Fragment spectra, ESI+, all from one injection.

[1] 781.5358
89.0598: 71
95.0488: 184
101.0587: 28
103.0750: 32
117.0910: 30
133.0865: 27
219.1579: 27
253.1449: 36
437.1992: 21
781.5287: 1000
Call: Fragments with one fitting formula: 133.0865 C6H13O3+, 89.0598 C4H9O2+. Commonly read as 89.0598 (polyethylene glycol unit), though other structures fit. Formula: undetermined. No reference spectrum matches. Elutes at 2078 s.

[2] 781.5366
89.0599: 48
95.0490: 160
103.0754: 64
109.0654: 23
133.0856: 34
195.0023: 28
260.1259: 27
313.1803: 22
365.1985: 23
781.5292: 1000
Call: Fragments with one fitting formula: 109.0654 C7H9O+, 89.0599 C4H9O2+. Commonly read as 89.0599 (polyethylene glycol unit), though other structures fit. Formula: undetermined. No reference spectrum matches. Elutes at 2081 s.

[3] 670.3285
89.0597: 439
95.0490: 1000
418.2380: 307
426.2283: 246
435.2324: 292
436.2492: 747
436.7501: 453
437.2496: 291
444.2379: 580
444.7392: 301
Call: Fragments with one fitting formula: 89.0597 C4H9O2+. Commonly read as 89.0597 (polyethylene glycol unit), though other structures fit. Formula: undetermined. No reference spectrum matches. Elutes at 2091 s.

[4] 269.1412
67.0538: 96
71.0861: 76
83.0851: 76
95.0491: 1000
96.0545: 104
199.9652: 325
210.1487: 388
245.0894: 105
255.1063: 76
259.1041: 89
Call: Fragments with one fitting formula: 83.0851 C6H11+, 71.0861 C5H11+, 67.0538 C5H7+. Formula: undetermined. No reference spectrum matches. Elutes at 2095 s.

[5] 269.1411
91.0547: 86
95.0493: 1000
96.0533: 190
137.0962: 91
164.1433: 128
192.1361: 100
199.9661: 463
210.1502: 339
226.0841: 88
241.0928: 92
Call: Fragments with one fitting formula: 164.1433 C11H18N+, 91.0547 C7H7+. Formula: undetermined. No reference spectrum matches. Elutes at 2096 s.

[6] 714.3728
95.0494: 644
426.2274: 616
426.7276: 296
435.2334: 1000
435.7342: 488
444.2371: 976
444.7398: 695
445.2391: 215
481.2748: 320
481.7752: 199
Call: Formula: undetermined. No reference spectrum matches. Elutes at 2101 s.

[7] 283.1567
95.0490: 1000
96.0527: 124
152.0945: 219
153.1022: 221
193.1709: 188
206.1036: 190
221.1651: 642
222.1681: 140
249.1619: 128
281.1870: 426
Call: Formula: undetermined. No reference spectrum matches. Elutes at 2103 s.

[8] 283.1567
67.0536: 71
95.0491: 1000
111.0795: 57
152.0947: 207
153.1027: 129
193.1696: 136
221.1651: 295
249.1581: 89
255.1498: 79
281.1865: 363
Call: Tentative composition C15H23O5+. Elutes at 2106 s.

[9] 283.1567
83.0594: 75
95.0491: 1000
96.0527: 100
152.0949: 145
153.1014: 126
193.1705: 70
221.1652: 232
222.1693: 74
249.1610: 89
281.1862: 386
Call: Tentative composition C15H23O5+. Confidence 0.51. Elutes at 2107 s.
Peak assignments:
- 95.0491: C6H7O+ (loss of C9H16O4)

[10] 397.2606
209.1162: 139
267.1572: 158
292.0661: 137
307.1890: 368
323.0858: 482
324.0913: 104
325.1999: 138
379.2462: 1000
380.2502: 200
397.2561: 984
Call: Tentative composition C20H38NaO6+. Confidence 0.51. Elutes at 2112 s.
Peak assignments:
- 397.2561: precursor
- 379.2462: C20H36NaO5+ (loss of H2O)
- 267.1572: C13H24NaO4+ (loss of C7H14O2)

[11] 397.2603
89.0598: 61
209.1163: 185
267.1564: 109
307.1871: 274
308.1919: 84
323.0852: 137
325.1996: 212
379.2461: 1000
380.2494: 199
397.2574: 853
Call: Tentative composition C20H38NaO6+. Confidence 0.51. Elutes at 2113 s.
Peak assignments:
- 397.2574: precursor
- 379.2461: C20H36NaO5+ (loss of H2O)
- 307.1871: C16H28NaO4+ (loss of C4H10O2)
- 267.1564: C13H24NaO4+ (loss of C7H14O2)
- 89.0598: C4H9O2+

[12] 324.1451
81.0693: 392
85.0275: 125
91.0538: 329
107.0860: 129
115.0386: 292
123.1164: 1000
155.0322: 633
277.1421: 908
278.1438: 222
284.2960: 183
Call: Tentative composition C14H23NNaO6+. Confidence 0.56. Elutes at 2115 s.
Peak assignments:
- 155.0322: C5H8NaO4+ (loss of C9H15NO2)
- 123.1164: C9H15+
- 115.0386: C5H7O3+
- 107.0860: C8H11+
- 91.0538: C7H7+
- 85.0275: C4H5O2+
- 81.0693: C6H9+

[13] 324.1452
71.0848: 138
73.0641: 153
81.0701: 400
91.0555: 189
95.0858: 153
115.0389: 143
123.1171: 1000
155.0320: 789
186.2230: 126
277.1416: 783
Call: C14H23NNaO6+; most likely C14H23NO6 as [M+Na]+. No structure assigned. Confidence 0.86. Elutes at 2116 s.
Peak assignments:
- 155.0320: C5H8NaO4+ (loss of C9H15NO2)
- 123.1171: C9H15+
- 115.0389: C5H7O3+
- 95.0858: C7H11+
- 81.0701: C6H9+
- 73.0641: C4H9O+
- 71.0848: C5H11+

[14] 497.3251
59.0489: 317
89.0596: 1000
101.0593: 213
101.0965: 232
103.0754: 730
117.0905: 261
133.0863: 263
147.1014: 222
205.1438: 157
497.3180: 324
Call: Fragments with one fitting formula: 89.0596 C4H9O2+, 59.0489 C3H7O+. Commonly read as 89.0596 (polyethylene glycol unit), though other structures fit. Candidate ion formulas, none certain: C26H45N2O7+, score 0.09. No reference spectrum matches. Elutes at 2116 s.

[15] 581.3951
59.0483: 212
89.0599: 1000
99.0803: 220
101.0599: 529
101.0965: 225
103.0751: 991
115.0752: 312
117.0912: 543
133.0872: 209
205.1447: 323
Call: Candidate ion formulas, none certain: C29H57O11+, score 0.55; C30H53N4O7+, score 0.13. Top candidate: [M+H]+ of C29H56O11. Under C29H57O11+: main product ions: 205.1447 C10H21O4+, 117.0912 C6H13O2+, 115.0752 C6H11O2+, 103.0751 C5H11O2+, 101.0965 C6H13O+, 101.0599 C5H9O2+, 99.0803 C6H11O+, 89.0599 C4H9O2+, 59.0483 C3H7O+. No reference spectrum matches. Elutes at 2117 s.

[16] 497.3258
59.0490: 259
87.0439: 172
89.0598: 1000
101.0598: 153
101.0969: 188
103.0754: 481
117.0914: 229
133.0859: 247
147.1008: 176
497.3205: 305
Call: Fragments with one fitting formula: 101.0969 C6H13O+, 89.0598 C4H9O2+, 87.0439 C4H7O2+, 59.0490 C3H7O+. Commonly read as 89.0598 (polyethylene glycol unit), though other structures fit. Candidate ion formulas, none certain: C26H45N2O7+, score 0.18. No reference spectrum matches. Elutes at 2118 s.

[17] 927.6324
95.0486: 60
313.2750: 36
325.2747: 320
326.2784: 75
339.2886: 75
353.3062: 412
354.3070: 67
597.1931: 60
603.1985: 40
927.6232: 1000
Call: Formula: undetermined. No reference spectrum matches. Elutes at 2121 s.

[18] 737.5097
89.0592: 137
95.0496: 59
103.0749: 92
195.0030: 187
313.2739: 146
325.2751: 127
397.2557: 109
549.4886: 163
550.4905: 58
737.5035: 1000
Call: Fragments with one fitting formula: 89.0592 C4H9O2+. Commonly read as 89.0592 (polyethylene glycol unit), though other structures fit. Formula: undetermined. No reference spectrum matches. Elutes at 2121 s.

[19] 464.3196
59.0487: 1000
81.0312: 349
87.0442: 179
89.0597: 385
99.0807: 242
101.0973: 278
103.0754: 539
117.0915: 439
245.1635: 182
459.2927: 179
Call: Fragments with one fitting formula: 117.0915 C6H13O2+, 101.0973 C6H13O+, 89.0597 C4H9O2+, 87.0442 C4H7O2+, 59.0487 C3H7O+. Commonly read as 89.0597 (polyethylene glycol unit), though other structures fit. Formula: undetermined. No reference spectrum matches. Elutes at 2121 s.

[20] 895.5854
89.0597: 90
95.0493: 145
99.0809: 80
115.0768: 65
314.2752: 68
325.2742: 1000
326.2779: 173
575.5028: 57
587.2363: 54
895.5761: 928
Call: Fragments with one fitting formula: 99.0809 C6H11O+, 89.0597 C4H9O2+. Formula: undetermined. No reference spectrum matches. Elutes at 2122 s.

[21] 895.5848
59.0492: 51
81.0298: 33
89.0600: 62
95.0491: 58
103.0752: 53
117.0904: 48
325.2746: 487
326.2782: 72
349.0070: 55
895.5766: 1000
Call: Fragments with one fitting formula: 89.0600 C4H9O2+, 59.0492 C3H7O+. Formula: undetermined. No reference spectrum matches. Elutes at 2125 s.

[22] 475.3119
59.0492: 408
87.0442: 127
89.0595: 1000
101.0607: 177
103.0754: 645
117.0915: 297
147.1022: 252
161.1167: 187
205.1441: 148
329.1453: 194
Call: Fragments with one fitting formula: 147.1022 C7H15O3+, 101.0607 C5H9O2+, 89.0595 C4H9O2+, 87.0442 C4H7O2+, 59.0492 C3H7O+. Commonly read as 89.0595 (polyethylene glycol unit), though other structures fit. Candidate ion formulas, none certain: C28H43O6+, score 0.38. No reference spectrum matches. Elutes at 2126 s.

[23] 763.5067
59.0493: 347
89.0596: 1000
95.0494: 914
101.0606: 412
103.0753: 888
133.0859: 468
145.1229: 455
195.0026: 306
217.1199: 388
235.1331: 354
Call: Fragments with one fitting formula: 145.1229 C8H17O2+, 101.0606 C5H9O2+, 89.0596 C4H9O2+, 59.0493 C3H7O+. Commonly read as 89.0596 (polyethylene glycol unit), though other structures fit. Formula: undetermined. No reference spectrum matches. Elutes at 2126 s.

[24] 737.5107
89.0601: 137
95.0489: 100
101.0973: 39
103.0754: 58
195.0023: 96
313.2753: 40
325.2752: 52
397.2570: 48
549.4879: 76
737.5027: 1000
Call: Fragments with one fitting formula: 101.0973 C6H13O+, 89.0601 C4H9O2+. Commonly read as 89.0601 (polyethylene glycol unit), though other structures fit. Formula: undetermined. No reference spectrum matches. Elutes at 2128 s.

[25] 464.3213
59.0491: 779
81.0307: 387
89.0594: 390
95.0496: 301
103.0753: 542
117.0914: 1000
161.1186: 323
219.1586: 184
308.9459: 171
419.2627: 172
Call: Fragments with one fitting formula: 89.0594 C4H9O2+, 59.0491 C3H7O+. Commonly read as 89.0594 (polyethylene glycol unit), though other structures fit. Formula: undetermined. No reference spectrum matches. Elutes at 2128 s.

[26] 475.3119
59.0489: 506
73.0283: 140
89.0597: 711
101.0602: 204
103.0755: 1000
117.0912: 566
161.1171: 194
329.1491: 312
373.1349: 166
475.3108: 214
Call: Fragments with one fitting formula: 89.0597 C4H9O2+, 73.0283 C3H5O2+, 59.0489 C3H7O+. Commonly read as 89.0597 (polyethylene glycol unit), though other structures fit. Candidate ion formulas, none certain: C28H43O6+, score 0.21. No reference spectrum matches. Elutes at 2129 s.

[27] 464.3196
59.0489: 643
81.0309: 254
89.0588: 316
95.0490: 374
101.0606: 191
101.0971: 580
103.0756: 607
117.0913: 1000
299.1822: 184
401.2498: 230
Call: Fragments with one fitting formula: 101.0971 C6H13O+, 101.0606 C5H9O2+, 89.0588 C4H9O2+, 59.0489 C3H7O+. Commonly read as 89.0588 (polyethylene glycol unit), though other structures fit. Formula: undetermined. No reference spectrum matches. Elutes at 2130 s.

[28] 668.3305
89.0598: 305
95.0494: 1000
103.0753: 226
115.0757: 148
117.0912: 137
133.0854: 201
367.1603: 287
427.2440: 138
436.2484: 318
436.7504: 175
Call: Fragments with one fitting formula: 89.0598 C4H9O2+. Commonly read as 89.0598 (polyethylene glycol unit), though other structures fit. Formula: undetermined. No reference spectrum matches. Elutes at 2131 s.

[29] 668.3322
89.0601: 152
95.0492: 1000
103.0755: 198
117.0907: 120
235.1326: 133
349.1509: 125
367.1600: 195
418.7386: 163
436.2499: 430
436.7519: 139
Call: Fragments with one fitting formula: 89.0601 C4H9O2+. Commonly read as 89.0601 (polyethylene glycol unit), though other structures fit. Formula: undetermined. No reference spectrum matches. Elutes at 2132 s.

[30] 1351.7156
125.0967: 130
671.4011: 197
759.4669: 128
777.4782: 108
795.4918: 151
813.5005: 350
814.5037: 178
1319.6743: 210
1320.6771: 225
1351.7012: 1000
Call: Losses from the precursor: CH4O to 1319.6743. Fragments with one fitting formula: 125.0967 C8H13O+. Formula: undetermined. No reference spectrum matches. Elutes at 2133 s.

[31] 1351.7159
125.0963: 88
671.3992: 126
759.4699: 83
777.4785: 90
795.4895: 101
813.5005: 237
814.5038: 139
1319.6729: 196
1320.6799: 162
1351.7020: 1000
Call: Losses from the precursor: CH4O to 1319.6729. Formula: undetermined. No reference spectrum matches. Elutes at 2135 s.

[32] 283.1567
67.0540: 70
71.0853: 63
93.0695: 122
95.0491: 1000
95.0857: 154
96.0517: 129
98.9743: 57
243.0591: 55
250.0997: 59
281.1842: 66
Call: C15H23O5+; most likely C15H22O5 as [M+H]+. No structure assigned. Confidence 0.76. Elutes at 2137 s.
Peak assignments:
- 95.0857: C7H11+ (loss of C8H12O5)
- 95.0491: C6H7O+ (loss of C9H16O4)
- 93.0695: C7H9+ (loss of C8H14O5)
- 71.0853: C5H11+
- 67.0540: C5H7+

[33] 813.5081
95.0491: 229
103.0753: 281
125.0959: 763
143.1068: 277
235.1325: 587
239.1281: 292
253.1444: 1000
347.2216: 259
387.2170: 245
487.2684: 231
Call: C43H73O14+; most likely C43H72O14 as [M+H]+. No structure assigned. Confidence 0.75. Elutes at 2137 s.
Peak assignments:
- 387.2170: C23H31O5+
- 347.2216: C21H31O4+
- 253.1444: C14H21O4+
- 239.1281: C13H19O4+
- 235.1325: C14H19O3+
- 143.1068: C8H15O2+
- 125.0959: C8H13O+
- 103.0753: C5H11O2+
- 95.0491: C6H7O+

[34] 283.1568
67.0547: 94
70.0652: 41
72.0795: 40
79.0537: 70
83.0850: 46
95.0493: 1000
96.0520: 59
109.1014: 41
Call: C15H23O5+; most likely C15H22O5 as [M+H]+. No structure assigned. Confidence 0.79. Elutes at 2138 s.
Peak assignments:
- 109.1014: C8H13+ (loss of C7H10O5)
- 95.0493: C6H7O+ (loss of C9H16O4)
- 83.0850: C6H11+
- 79.0537: C6H7+
- 67.0547: C5H7+

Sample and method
Sample origin: Nocardia
MS platform: maXis
Preparation in this study: Cultures grown in DMBgly, KsB, MM9 or R4 media; extracts analysed by LC-MS/MS on a maXis qTOF.
Strain: IFM0406
Medium: MM9
Dataset: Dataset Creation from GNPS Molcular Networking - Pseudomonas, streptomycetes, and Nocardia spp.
